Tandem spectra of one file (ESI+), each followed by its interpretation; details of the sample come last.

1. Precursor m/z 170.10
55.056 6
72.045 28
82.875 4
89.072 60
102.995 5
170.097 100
Fragments with one fitting formula: 55.056 C4H7+. RT 36.6 min.

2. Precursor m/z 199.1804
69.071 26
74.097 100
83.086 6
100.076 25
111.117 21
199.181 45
Fragments with one fitting formula: 111.117 C8H15+, 83.086 C6H11+, 74.097 C4H12N+, 69.071 C5H9+. RT 36.6 min.

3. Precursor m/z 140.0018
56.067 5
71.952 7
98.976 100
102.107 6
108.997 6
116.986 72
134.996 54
Reads as inorganic or metal-containing ion. Estimated probability 0.80. RT 36.6 min.

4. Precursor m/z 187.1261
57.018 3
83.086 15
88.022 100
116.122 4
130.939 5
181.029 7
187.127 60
Fragments with one fitting formula: 83.086 C6H11+. RT 36.7 min.

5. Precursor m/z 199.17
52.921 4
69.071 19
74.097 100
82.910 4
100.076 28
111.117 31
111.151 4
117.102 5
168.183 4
Fragments with one fitting formula: 111.117 C8H15+, 69.071 C5H9+. RT 36.8 min.

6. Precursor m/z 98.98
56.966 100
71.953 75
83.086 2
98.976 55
Reads as inorganic or metal-containing ion. Estimated probability 0.80. RT 36.8 min.

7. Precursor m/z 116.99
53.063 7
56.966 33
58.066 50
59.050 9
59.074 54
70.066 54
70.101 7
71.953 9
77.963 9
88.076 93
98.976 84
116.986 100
Unknown. RT 36.9 min.

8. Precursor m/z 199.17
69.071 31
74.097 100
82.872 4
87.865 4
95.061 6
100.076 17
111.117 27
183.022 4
Fragments with one fitting formula: 111.117 C8H15+, 69.071 C5H9+. RT 37.0 min.

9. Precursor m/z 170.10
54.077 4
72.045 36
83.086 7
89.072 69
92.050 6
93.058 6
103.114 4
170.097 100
Fragments with one fitting formula: 83.086 C6H11+. RT 37.0 min.

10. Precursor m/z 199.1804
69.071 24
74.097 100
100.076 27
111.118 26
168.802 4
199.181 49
Fragments with one fitting formula: 111.118 C8H15+, 74.097 C4H12N+, 69.071 C5H9+. RT 37.0 min.

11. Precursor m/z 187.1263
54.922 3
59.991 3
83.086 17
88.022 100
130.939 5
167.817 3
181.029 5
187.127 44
Fragments with one fitting formula: 83.086 C6H11+. RT 37.0 min.

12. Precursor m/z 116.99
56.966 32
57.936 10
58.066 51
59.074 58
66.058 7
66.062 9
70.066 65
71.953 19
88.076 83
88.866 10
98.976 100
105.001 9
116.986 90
Unassigned. RT 37.1 min.

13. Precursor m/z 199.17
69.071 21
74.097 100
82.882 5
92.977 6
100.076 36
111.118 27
Fragments with one fitting formula: 111.118 C8H15+, 69.071 C5H9+. RT 37.1 min.

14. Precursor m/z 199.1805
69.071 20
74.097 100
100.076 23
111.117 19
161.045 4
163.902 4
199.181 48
Fragments with one fitting formula: 111.117 C8H15+, 100.076 C5H10NO+, 74.097 C4H12N+, 69.071 C5H9+. RT 37.2 min.

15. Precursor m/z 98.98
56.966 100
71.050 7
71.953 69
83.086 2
Reads as inorganic or metal-containing ion. Estimated probability 0.80. RT 37.2 min.

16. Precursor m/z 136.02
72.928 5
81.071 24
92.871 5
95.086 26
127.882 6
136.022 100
Not annotated. RT 37.3 min.

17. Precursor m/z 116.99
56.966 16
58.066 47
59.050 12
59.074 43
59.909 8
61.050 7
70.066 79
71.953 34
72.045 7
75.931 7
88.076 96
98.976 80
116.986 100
No confident match or formula. RT 37.3 min.

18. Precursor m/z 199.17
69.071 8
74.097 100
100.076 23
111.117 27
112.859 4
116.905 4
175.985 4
Fragments with one fitting formula: 111.117 C8H15+, 69.071 C5H9+. RT 37.3 min.

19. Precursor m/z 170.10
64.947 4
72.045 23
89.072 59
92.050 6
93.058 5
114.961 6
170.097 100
No annotation. RT 37.3 min.

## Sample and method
Organism: Mesorhizobium_sp
Acquired on: Q Exactive
Preparation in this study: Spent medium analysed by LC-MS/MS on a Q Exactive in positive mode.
Material: spent medium
Method: Q Exactive, positive mode, LC-MS/MS
Treatment: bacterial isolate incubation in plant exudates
Strain: URHA0056
Data set: Avena isolates exudates uptake
